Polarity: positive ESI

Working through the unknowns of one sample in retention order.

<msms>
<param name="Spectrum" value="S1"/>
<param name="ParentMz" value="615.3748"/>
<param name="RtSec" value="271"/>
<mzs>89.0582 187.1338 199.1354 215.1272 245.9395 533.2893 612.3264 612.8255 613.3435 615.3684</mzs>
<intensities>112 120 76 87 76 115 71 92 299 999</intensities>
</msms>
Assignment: No confident formula. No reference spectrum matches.

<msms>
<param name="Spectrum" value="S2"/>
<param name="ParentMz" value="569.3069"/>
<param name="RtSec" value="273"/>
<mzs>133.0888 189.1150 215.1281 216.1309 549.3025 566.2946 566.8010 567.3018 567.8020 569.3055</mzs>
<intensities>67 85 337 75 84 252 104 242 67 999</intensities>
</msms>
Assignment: No confident formula. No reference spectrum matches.

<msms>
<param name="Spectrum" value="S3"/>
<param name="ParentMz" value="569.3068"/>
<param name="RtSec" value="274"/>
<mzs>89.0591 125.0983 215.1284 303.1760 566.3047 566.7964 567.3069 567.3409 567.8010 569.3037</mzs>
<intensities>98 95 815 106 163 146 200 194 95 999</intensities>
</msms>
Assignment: Low-mass fragments fit 89.0591 C4H9O2+. No confident formula. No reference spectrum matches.

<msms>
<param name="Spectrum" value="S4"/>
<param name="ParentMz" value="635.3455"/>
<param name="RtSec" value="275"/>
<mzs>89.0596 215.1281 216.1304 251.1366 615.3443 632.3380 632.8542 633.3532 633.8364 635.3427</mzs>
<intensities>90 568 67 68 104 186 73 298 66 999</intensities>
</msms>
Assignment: Low-mass fragments fit 89.0596 C4H9O2+. Possible markers: 89.0596 (polyethylene glycol unit). No confident formula. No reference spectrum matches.

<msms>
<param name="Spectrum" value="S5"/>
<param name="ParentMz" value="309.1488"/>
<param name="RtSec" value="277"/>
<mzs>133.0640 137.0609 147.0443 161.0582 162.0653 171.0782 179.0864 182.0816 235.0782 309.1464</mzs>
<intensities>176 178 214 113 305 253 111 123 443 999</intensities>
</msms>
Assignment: Composition C20H21O3+; not identified further. This scan alone may not settle the call.

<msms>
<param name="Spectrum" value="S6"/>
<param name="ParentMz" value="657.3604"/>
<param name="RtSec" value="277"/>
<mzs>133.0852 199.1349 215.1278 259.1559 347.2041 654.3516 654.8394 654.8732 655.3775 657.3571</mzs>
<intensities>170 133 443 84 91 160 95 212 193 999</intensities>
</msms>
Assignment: Best ion formula, uncertain: C35H54NaO10+.

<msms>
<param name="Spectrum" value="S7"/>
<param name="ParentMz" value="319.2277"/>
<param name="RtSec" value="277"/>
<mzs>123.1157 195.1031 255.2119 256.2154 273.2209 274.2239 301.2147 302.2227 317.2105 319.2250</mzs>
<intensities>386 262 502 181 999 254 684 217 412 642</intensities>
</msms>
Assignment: Composition C20H31O3+; not identified further. This scan alone may not settle the call. Estimated probability 0.97.
Peak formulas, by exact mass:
- 123.1157 = C9H15+
- 273.2209 = C19H29O+ loss of CH2O2
- 301.2147 = C20H29O2+ loss of H2O
- 302.2227 = C20H30O2+•
- 319.2250 = C20H31O3+ (precursor)

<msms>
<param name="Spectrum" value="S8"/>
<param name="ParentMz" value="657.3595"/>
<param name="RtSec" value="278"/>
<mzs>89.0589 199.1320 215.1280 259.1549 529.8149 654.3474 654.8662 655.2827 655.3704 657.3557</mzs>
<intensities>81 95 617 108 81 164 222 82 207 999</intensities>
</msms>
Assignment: Low-mass fragments fit 89.0589 C4H9O2+. No confident formula. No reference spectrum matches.

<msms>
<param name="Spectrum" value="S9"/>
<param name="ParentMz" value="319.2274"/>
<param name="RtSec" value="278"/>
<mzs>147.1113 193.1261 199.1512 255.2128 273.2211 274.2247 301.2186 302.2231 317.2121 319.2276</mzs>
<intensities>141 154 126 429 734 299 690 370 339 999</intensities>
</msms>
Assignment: Composition C20H31O3+; not identified further. This scan alone may not settle the call.

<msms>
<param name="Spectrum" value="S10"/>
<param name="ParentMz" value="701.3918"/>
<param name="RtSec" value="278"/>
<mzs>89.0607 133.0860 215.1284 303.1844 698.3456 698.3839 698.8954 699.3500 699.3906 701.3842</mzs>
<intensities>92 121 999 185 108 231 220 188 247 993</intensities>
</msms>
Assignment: Low-mass fragments fit 133.0860 C6H13O3+. No confident formula. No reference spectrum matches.

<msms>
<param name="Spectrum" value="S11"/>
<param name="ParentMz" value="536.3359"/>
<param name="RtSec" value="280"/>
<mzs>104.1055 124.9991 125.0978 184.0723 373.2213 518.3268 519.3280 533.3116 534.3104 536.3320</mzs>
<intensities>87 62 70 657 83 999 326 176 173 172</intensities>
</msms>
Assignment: Composition C26H51NO8P+; not identified further. This scan alone may not settle the call.

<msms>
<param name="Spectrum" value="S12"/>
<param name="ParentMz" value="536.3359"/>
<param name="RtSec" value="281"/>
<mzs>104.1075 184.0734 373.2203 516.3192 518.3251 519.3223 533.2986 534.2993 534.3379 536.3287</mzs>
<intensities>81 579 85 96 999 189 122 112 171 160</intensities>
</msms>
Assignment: A weak lead: PC 18:1, C26H50NO8P, [M+H]+. This scan alone may not settle the call. Estimated probability 0.53.
Peak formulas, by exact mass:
- 104.1075 = C5H14NO+
- 184.0734 = C5H15NO4P+
- 518.3251 = C26H49NO7P+ loss of H2O
- 536.3287 = C26H51NO8P+ (precursor)

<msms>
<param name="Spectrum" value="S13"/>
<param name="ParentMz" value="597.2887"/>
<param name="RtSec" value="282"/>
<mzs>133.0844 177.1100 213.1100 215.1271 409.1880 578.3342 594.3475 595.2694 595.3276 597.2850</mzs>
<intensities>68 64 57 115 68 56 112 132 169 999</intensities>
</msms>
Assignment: Best ion formula, uncertain: C28H46NaO12+. This scan alone may not settle the call.

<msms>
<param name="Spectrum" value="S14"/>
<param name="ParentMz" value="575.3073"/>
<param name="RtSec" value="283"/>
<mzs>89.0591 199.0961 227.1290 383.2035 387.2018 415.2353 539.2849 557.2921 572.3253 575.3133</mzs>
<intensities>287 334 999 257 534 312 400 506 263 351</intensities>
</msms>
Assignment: Best ion formula, uncertain: C28H47O12+. This scan alone may not settle the call.

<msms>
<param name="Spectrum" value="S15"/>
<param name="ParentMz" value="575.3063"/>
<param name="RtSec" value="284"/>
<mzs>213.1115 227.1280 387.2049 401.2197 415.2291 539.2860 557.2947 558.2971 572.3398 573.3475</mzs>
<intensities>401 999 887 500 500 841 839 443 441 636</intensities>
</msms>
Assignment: Best ion formula, uncertain: C28H47O12+. This scan alone may not settle the call.

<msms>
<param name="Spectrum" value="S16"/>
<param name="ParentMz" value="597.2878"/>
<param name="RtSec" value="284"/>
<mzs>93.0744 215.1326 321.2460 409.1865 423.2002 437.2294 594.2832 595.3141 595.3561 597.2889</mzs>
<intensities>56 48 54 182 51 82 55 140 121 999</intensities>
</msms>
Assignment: Best ion formula, uncertain: C28H46NaO12+. This scan alone may not settle the call.

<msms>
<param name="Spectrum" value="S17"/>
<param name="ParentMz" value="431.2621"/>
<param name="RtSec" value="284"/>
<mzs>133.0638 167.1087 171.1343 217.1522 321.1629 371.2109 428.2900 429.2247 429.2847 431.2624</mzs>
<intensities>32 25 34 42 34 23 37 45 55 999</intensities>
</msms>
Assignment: Best ion formula, uncertain: C20H40NaO8+. Another ion of the same compound would help confirm this.

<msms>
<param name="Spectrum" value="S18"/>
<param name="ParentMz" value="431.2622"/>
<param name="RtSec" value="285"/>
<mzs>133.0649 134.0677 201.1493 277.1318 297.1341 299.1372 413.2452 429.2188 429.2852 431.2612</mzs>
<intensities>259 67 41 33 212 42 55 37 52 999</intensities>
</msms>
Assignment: Best ion formula, uncertain: C20H40NaO8+. Another ion of the same compound would help confirm this.

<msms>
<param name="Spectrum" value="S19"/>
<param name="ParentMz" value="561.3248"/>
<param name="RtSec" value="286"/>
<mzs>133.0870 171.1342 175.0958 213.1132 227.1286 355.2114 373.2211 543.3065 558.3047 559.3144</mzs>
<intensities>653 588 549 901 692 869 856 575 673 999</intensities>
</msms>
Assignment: Best ion formula, uncertain: C28H49O11+. This scan alone may not settle the call.

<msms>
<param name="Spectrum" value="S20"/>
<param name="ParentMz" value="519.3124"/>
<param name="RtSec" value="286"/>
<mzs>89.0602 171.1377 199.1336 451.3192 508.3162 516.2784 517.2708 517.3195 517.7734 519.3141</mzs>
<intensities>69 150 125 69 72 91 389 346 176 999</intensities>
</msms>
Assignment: Best ion formula, uncertain: C24H48NaO10+. Another ion of the same compound would help confirm this.

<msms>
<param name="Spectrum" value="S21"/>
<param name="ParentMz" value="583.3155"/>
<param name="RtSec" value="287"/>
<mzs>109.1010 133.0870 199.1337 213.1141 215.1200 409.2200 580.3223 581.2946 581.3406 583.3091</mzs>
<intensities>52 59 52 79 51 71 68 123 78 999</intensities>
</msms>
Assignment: Low-mass fragments fit 109.1010 C8H13+. No confident formula. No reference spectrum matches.

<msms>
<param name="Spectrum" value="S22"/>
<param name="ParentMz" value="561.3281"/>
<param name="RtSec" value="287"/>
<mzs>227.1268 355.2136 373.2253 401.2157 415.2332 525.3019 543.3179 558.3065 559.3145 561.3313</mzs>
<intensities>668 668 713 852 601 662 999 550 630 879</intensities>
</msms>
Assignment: Losses from the precursor: H2O to 543.3179. No confident formula. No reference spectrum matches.

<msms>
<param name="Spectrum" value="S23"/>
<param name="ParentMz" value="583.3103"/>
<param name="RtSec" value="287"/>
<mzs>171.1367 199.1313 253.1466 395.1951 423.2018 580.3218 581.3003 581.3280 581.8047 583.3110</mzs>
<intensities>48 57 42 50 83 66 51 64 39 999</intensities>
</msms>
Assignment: Composition C28H48NaO11+; not identified further. Another ion of the same compound would help confirm this.

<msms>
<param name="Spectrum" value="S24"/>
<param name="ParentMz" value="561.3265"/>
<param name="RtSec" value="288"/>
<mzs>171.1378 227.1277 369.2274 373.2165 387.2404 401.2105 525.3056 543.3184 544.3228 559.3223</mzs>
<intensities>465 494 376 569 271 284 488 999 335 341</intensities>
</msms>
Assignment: Composition C28H49O11+; not identified further. Estimated probability 0.93.
Peak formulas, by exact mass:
- 171.1378 = C10H19O2+
- 227.1277 = C12H19O4+
- 369.2274 = C20H33O6+
- 525.3056 = C28H45O9+ loss of 2 H2O

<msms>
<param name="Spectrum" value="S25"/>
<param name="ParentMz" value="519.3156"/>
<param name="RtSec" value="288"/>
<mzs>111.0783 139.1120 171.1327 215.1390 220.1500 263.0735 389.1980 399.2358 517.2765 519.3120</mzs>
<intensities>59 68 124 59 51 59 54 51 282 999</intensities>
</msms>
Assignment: Best ion formula, uncertain: C24H48NaO10+. Another ion of the same compound would help confirm this.

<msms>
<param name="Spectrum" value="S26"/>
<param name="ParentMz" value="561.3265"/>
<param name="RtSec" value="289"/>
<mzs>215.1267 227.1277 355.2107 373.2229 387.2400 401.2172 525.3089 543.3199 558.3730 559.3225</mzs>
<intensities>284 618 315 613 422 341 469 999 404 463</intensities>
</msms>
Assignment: Composition C28H49O11+; not identified further. This scan alone may not settle the call.

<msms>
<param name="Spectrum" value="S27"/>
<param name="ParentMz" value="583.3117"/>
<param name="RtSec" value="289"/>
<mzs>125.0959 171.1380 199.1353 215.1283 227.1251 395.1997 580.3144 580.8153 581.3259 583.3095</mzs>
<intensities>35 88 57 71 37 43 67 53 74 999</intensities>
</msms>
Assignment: Best ion formula, uncertain: C28H48NaO11+. Another ion of the same compound would help confirm this.

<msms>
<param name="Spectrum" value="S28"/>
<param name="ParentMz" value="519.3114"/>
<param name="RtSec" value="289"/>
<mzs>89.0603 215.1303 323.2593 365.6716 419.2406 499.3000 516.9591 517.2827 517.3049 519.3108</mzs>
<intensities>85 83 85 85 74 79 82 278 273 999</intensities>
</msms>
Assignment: Best ion formula, uncertain: C24H48NaO10+. Another ion of the same compound would help confirm this.

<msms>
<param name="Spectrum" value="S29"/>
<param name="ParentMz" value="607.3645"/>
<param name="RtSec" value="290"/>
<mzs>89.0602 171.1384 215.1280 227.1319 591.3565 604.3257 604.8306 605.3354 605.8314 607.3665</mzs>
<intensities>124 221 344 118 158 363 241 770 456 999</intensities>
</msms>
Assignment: Low-mass fragments fit 171.1384 C10H19O2+, 89.0602 C4H9O2+. Possible markers: 89.0602 (polyethylene glycol unit). No confident formula. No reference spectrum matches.

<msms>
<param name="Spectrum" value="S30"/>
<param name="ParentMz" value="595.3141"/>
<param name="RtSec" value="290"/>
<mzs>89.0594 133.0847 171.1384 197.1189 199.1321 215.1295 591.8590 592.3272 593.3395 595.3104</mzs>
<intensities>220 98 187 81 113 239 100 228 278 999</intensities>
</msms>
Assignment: Low-mass fragments fit 171.1384 C10H19O2+, 89.0594 C4H9O2+. Possible markers: 89.0594 (polyethylene glycol unit). No confident formula. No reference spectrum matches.

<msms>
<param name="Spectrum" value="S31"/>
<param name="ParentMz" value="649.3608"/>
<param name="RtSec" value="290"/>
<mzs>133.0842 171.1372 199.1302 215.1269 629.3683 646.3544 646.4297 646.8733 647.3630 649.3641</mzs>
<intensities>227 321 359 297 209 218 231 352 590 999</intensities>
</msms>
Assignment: No confident formula. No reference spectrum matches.

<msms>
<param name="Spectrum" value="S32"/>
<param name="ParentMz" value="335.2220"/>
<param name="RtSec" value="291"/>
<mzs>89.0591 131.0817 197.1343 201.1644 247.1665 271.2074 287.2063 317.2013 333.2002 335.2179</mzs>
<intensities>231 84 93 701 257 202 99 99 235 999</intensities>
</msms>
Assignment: Low-mass fragments fit 131.0817 C5H11N2O2+, 89.0591 C4H9O2+. Possible markers: 89.0591 (polyethylene glycol unit). No confident formula. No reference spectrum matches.

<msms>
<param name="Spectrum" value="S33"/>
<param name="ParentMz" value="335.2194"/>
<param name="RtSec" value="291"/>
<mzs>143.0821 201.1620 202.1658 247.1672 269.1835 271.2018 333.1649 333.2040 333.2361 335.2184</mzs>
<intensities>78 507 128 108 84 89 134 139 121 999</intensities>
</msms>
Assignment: Best ion formula, uncertain: C18H32NaO4+.

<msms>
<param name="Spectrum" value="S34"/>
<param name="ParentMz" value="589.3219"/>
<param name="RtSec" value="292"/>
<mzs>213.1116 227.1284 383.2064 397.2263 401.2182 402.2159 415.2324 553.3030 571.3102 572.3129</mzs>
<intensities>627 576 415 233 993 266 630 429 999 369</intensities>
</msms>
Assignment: Composition C29H49O12+; not identified further. This scan alone may not settle the call.
